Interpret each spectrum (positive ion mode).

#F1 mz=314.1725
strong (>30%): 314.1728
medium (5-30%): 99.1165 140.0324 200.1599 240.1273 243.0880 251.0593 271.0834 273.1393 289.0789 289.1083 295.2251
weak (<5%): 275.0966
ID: Tentative composition C17H25NNaO3+. Another ion of the same compound would help confirm this. Observed at 5.1 min.

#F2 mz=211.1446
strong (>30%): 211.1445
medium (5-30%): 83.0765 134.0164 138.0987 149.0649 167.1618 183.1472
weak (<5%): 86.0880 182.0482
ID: Composition C11H19N2O2+; not identified further. A better scan would help confirm this. Observed at 5.5 min.

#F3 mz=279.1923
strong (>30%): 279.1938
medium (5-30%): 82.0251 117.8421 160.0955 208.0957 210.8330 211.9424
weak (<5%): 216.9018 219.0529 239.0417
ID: Tentative composition C15H28NaO3+. Another ion of the same compound would help confirm this. Observed at 5.5 min.

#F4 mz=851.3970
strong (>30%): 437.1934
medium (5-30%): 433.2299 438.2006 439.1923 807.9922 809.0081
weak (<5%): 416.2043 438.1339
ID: Tentative composition C48H60NaO12+. Estimated probability 0.79. Observed at 5.2 min.

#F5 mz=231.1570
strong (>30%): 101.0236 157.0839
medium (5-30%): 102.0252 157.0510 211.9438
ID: Tentatively Dibutyl succinate, CCCCOC(=O)CCC(=O)OCCCC (C12H22O4, [M+H]+). Estimated probability 0.60. Observed at 5.7 min.
Candidates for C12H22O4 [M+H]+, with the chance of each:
  Dibutyl succinate, CCCCOC(=O)CCC(=O)OCCCC: 60%
  not listed: 40%
Peak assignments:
  157.0839 = C8H13O3+ (C4H10O lost)
  101.0236 = C4H5O3+

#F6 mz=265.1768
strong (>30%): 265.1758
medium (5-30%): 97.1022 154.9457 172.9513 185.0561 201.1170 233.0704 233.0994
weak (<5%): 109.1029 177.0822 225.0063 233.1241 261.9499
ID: Tentative composition C14H26NaO3+. Another ion of the same compound would help confirm this. Observed at 5.2 min.

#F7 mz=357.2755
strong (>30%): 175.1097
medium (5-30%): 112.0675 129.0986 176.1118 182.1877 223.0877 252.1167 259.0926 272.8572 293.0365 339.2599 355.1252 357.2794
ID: Likely formula C19H36N2O4 ([M+H]+, ion C19H37N2O4+). Class: Carboxylic acids and derivatives. A better scan would help confirm this. Estimated probability 0.89. Observed at 5.1 min.
Candidates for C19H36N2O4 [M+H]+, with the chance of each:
  CCCCCCCCCCCC(=O)NC(CCCNC(C)=O)C(=O)O (in silico): 7%
  CCCCCCCCCCCC(=O)NCCCC(NC(C)=O)C(=O)O (in silico): 7%
  not listed: 86%
Peak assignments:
  339.2599 = C19H35N2O3+ (H2O lost)
  175.1097 = C12H15O+

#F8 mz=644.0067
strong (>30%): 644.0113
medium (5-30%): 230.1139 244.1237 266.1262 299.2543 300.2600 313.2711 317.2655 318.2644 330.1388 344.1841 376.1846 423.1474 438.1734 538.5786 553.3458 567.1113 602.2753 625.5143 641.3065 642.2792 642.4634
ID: Formula: undetermined. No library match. Observed at 5.4 min.

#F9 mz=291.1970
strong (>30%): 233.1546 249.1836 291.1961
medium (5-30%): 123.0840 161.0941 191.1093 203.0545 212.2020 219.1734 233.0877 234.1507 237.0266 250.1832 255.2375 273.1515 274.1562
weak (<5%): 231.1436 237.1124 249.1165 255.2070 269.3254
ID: Composition C18H27O3+; not identified further. A better scan would help confirm this. Estimated probability 0.92. Observed at 5.7 min.
Candidates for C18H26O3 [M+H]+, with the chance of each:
  Octinoxate, CCCCC(CC)COC(=O)C=Cc1ccc(OC)cc1: 12%
  COc1cc(C)c(OC(C)=O)c2c1C(C)CCC2C(C)C: 3%
  not listed: 85%
Peak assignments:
  291.1961 = precursor
  249.1836 = C16H25O2+ (C2H2O lost)
  233.1546 = C15H21O2+ (C3H6O lost)
  219.1734 = C15H23O+ (C3H4O2 lost)
  161.0941 = C11H13O+

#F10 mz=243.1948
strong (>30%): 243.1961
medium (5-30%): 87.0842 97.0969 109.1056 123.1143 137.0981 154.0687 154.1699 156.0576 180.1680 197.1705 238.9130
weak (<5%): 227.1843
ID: Tentative composition C14H27O3+. A better scan would help confirm this. Observed at 5.2 min.

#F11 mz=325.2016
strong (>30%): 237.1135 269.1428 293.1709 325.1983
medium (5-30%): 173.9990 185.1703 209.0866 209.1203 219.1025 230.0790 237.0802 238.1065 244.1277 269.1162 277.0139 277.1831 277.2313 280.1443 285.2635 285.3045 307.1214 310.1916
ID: Tentative composition C18H29O5+. A better scan would help confirm this. Some main peaks are unassigned, so the spectrum may be mixed. Observed at 5.6 min.

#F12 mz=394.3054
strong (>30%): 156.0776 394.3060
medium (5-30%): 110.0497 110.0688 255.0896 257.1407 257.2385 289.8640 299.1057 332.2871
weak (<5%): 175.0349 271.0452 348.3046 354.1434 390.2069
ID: Tentatively C16:0 N-Acyl Histidine, CCCCCCCCCCCCCCCC(=O)NC(Cc1cnc[nH]1)C(=O)O or a related isomer (C22H39N3O3, [M+H]+). Observed at 5.6 min.

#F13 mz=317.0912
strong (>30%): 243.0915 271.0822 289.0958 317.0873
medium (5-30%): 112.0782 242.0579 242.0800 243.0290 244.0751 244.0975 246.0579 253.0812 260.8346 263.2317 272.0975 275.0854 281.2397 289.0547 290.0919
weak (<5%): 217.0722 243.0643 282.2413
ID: Precursor loses CO to 289.0958, C2H2O3 to 243.0915, C2H5NO2 to 242.0579. Tentative formulas, best first: C16H14FN2O4+ (score 0.52, explains 65%). If right, neutral C16H13FN2O4, [M+H]+. If C16H14FN2O4+: fragment formulas: 289.0958 C15H14FN2O3+, 275.0854 C14H12FN2O3+, 244.0751 C14H11FNO2+, 243.0915 C14H12FN2O+, 243.0643 C14H11O4+. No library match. Observed at 5.0 min.

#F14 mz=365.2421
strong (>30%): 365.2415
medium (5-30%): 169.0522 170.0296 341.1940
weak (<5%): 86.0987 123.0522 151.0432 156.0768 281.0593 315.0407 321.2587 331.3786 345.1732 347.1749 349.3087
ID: Composition C18H34N2NaO4+; not identified further. Another ion of the same compound would help confirm this. Observed at 5.2 min.

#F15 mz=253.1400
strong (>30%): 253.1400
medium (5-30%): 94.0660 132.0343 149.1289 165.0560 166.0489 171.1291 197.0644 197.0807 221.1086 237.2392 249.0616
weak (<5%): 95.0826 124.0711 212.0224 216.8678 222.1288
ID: Tentative composition C14H21O4+. A better scan would help confirm this. Observed at 5.7 min.

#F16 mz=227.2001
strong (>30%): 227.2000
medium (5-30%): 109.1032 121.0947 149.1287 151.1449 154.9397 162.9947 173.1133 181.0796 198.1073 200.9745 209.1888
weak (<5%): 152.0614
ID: Tentative composition C14H27O2+. A better scan would help confirm this. Observed at 5.5 min.

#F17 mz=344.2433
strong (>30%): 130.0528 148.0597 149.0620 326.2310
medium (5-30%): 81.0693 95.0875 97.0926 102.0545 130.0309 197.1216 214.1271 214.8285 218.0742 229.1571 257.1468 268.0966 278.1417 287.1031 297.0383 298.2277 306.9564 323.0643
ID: Likely formula C18H33NO5 ([M+H]+, ion C18H34NO5+). Some main peaks are unassigned, so the spectrum may be mixed. Observed at 5.5 min.

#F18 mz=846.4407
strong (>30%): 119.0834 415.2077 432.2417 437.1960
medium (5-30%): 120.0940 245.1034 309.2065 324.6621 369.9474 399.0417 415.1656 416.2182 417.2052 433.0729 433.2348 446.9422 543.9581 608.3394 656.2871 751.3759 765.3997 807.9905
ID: Tentative composition C48H64NO12+. Another ion of the same compound would help confirm this. Estimated probability 0.76. Observed at 5.2 min.
Peak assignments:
  765.3997 = C47H57O9+ (CH7NO3 lost)
  656.2871 = C38H42NO9+
  433.2348 = C28H33O4+
  417.2052 = C27H29O4+
  415.1656 = C30H23O2+
  309.2065 = C18H29O4+
  245.1034 = C11H17O6+

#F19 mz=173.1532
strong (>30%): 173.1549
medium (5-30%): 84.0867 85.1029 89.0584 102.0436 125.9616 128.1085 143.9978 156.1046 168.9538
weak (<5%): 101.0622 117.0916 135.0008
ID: Likely formula C10H20O2 ([M+H]+, ion C10H21O2+). Observed at 5.5 min.

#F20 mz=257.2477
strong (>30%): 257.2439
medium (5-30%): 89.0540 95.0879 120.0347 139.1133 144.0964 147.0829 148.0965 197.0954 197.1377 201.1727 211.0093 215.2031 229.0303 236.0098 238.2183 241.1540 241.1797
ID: Tentative composition C16H33O2+. A better scan would help confirm this. Some main peaks are unassigned, so the spectrum may be mixed. Observed at 5.1 min.

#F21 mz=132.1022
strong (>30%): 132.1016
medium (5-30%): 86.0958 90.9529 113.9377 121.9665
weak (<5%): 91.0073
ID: Likely formula C6H13NO2 ([M+H]+, ion C6H14NO2+). Observed at 5.5 min.

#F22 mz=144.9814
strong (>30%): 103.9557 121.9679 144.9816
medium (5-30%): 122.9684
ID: Reads as iron adduct ion (FeC3H7NO2+). A better scan would help confirm this. Estimated probability 0.92. Observed at 5.3 min.

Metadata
Sample origin: Staphylococcus epidermidis
Mass spectrometer: maXis
Medium: Tryptic Soy Broth
Setting: healthy human skin isolate
Material: bacterial culture supernatant extract
Extract: methanol
Dataset: Staphylococcus healthy skin isolates
